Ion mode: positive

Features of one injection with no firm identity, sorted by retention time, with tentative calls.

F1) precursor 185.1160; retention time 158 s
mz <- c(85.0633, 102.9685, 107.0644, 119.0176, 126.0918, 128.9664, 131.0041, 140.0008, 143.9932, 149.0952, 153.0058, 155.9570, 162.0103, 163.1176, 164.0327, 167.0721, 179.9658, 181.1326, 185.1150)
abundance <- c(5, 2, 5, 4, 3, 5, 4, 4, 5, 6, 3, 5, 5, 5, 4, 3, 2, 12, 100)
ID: Precursor loses 2 H2O to 149.0952. By mass alone: 126.0918 C7H12NO+. Formula: undetermined. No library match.

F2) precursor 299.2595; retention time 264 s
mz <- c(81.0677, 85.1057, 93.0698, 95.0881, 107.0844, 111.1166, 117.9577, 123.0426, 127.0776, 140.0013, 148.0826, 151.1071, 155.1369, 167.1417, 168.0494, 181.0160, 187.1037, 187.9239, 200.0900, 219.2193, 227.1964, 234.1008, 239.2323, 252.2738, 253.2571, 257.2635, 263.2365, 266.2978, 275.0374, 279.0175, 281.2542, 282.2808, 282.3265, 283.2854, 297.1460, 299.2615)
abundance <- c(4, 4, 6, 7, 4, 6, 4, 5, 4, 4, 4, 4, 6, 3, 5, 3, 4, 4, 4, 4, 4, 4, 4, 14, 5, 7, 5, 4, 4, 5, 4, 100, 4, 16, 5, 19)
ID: Composition C18H35O3+; not identified further. This scan alone may not settle the call. Some main peaks are unassigned, so the spectrum may be mixed.

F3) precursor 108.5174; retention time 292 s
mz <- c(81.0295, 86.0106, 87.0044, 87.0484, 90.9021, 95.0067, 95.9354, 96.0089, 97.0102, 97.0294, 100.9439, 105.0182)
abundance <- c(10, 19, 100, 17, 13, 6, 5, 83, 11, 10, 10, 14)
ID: Formula: undetermined. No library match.

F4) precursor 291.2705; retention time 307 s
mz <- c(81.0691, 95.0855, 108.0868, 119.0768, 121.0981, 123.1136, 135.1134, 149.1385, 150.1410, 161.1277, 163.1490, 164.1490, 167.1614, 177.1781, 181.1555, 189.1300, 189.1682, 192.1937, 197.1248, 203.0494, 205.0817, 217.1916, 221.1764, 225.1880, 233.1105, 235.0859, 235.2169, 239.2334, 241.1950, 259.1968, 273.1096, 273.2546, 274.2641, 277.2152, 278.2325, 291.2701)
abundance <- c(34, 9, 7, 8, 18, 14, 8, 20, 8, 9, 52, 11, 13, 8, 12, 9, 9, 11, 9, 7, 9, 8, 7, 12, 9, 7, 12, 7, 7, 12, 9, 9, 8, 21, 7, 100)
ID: Composition C20H35O+; not identified further. This scan alone may not settle the call.

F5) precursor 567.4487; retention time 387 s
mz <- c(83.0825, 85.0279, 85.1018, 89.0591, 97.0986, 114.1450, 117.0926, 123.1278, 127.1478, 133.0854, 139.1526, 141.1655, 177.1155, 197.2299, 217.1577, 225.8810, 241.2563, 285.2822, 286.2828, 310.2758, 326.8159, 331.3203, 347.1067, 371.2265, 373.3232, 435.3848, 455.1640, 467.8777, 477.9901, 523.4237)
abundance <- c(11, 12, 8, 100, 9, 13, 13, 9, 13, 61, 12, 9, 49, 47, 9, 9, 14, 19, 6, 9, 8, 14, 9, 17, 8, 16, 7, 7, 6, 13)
annotation <- c(NA, "C4H5O2+", "C6H13+", "C4H9O2+", NA, NA, NA, NA, "C9H19+", "C6H13O3+", NA, NA, NA, NA, "C15H21O+", NA, NA, NA, NA, NA, NA, "C20H43O3+", NA, "C16H35O9+", NA, "C28H51O3+", NA, NA, NA, NA)
ID: Tentative composition C30H63O9+.
Structure candidates for C30H62O9 [M+H]+, most likely first: CCCCCCCCCCCCCCOCCOCCOCCOCCOCCOCCOCCOCCO: 40% | not listed: 60%

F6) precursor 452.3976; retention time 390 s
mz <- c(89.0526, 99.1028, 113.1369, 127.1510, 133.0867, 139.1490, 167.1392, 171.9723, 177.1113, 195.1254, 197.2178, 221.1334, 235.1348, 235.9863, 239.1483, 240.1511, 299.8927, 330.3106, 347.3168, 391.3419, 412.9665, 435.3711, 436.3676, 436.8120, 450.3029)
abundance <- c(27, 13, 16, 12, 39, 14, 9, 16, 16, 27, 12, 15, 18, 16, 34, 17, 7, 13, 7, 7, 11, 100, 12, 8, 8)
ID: Precursor loses NH3 to 435.3711. By mass alone: 139.1490 C10H19+, 133.0867 C6H13O3+. Possible markers: 133.0867 (polyethylene glycol unit). Formula: undetermined. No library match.

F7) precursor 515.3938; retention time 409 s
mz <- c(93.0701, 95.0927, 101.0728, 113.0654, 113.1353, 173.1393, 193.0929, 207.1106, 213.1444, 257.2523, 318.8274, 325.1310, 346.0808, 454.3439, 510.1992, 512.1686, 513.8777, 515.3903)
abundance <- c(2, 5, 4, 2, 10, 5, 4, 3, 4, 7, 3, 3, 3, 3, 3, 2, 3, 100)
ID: Tentative composition C27H56NaO7+. Another ion of the same compound would help confirm this.
